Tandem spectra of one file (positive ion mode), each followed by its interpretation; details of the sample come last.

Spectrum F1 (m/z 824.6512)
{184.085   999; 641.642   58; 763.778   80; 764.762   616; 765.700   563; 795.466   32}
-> Ion formula probably C48H91NO7P+. This scan alone may not settle the call. Much of the strong signal is not assigned to this ion. RT 22.7 min.

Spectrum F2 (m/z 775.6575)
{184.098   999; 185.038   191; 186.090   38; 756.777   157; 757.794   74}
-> Tentatively the lipid PE-Cer 42:1;O2 (C44H89N2O6P, [M+H]+). The selected precursor is its M+2 isotope peak. (p = 0.70). RT 22.7 min.

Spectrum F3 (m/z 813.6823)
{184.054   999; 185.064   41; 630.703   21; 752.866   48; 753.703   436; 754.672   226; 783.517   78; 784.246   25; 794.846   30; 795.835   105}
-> Ion formula probably C47H94N2O6P+. This scan alone may not settle the call. Much of the strong signal is not assigned to this ion. RT 22.7 min.

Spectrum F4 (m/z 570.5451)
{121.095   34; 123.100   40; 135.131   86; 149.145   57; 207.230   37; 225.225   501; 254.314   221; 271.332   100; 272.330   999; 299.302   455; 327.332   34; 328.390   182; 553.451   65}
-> Ion formula probably C35H72NO4+. This scan alone may not settle the call. RT 22.7 min.

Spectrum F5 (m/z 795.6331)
{146.982   161 "C2H5NaO4P+"; 572.576   28; 590.588   25; 612.568   999; 613.572   225; 736.561   360 "C41H80NNaO6P+"; 737.565   89; 795.634   23 "precursor"}
-> Likely formula C44H89N2O6P ([M+Na]+, ion C44H89N2NaO6P+). Likely class: Sphingolipids. (p = 0.78). RT 22.7 min.

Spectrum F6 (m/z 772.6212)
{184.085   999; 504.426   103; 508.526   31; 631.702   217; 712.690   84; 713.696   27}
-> Ion formula probably C44H87NO7P+. Likely class: Glycerophospholipids. This scan alone may not settle the call. (p = 0.79). RT 22.7 min.

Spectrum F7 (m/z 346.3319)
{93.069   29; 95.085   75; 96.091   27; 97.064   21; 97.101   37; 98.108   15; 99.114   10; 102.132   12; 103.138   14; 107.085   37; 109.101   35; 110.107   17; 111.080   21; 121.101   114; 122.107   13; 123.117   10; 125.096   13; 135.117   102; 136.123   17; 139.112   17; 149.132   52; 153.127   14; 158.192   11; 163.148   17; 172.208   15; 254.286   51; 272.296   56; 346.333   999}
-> Low-mass fragments fit 139.112 C9H15O+, 135.117 C10H15+, 125.096 C8H13O+, 123.117 C9H15+, 121.101 C9H13+, 111.080 C7H11O+, 109.101 C8H13+, 107.085 C8H11+, 97.101 C7H13+, 97.064 C6H9O+, 95.085 C7H11+, 93.069 C7H9+. Formula: undetermined. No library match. RT 22.8 min.

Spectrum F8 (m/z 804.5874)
{184.079   141; 385.308   279 "C26H41O2+"; 420.334   999; 421.152   22; 663.651   23; 760.639   109; 761.602   36; 786.691   155}
-> The ion is C47H83NO7P+. Likely class: Glycerophospholipids. This scan alone may not settle the call. (p = 0.97). RT 22.8 min.

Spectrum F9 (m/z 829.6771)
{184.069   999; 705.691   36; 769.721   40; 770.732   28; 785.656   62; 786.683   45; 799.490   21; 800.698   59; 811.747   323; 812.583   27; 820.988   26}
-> Ion formula probably C47H94N2O7P+. RT 22.8 min.

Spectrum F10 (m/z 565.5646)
{281.295   229 "C18H37N2+"; 282.279   978 "C18H36NO+"; 299.305   342 "C18H39N2O+"; 309.326   239 "C20H41N2+"; 310.310   999 "C20H40NO+"; 327.336   340 "C20H43N2O+"}
-> [M+H]+ of C36H72N2O2; probably N-[2-(hexadecanoylamino)ethyl]octadecanamide, CCCCCCCCCCCCCCCCCC(=O)NCCNC(=O)CCCCCCCCCCCCCCC or a near isomer. Likely class: Fatty Acyls. (p = 0.73). RT 22.9 min.
Candidates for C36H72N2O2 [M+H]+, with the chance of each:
  N-[2-(hexadecanoylamino)ethyl]octadecanamide, CCCCCCCCCCCCCCCCCC(=O)NCCNC(=O)CCCCCCCCCCCCCCC, p=73%
  other, p=27%

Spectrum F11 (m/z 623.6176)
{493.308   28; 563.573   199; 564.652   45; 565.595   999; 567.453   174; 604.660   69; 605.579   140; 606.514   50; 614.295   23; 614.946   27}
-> Likely inorganic or metal-containing ion. This scan alone may not settle the call. (p = 0.78). RT 22.9 min.

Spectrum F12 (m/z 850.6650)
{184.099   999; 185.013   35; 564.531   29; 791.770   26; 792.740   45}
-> Ion formula probably C50H93NO7P+. This scan alone may not settle the call. Much of the strong signal is not assigned to this ion. RT 22.9 min.

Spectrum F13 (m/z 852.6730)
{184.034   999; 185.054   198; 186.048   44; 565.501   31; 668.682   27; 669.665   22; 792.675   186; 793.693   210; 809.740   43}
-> Ion formula probably C50H93NO7P+. The selected precursor is its M+2 isotope peak. RT 23.0 min.

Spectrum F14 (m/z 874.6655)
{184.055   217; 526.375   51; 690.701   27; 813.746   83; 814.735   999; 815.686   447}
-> Ion formula probably C52H93NO7P+. This scan alone may not settle the call. Much of the strong signal is not assigned to this ion. RT 23.0 min.

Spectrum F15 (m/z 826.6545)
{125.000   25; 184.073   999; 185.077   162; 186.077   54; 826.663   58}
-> Likely the lipid PC O-40:4 (C48H90NO7P, [M+H]+). The selected precursor is its M+2 isotope peak. (p = 0.75). RT 23.0 min.

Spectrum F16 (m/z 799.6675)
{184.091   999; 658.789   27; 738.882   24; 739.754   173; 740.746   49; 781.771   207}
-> The ion is C46H92N2O6P+. This scan alone may not settle the call. Much of the strong signal is not assigned to this ion. RT 23.1 min.

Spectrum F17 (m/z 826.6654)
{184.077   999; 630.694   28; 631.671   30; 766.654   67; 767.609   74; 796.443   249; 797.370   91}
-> Ion formula probably C48H93NO7P+. RT 23.2 min.

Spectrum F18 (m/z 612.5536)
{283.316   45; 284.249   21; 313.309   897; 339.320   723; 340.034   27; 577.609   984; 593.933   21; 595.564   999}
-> Ion formula probably C37H74NO5+. Much of the strong signal is not assigned to this ion. RT 23.4 min.

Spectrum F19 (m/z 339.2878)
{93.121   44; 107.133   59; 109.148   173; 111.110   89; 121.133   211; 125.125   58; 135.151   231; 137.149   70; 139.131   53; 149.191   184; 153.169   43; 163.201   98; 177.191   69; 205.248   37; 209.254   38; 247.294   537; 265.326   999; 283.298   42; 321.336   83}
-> Ion formula probably C21H39O3+. This scan alone may not settle the call. Much of the strong signal is not assigned to this ion. RT 23.4 min.

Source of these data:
Species: Homo sapiens
Acquired on: LTQ Velos ETD
Study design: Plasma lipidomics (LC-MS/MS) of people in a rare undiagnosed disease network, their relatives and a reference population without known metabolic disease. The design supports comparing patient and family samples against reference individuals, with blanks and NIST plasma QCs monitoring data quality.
Sample: method: LC-MS/MS lipidomics positive mode; clinical group: reference population, no known metabolic disease; material: blood plasma
Data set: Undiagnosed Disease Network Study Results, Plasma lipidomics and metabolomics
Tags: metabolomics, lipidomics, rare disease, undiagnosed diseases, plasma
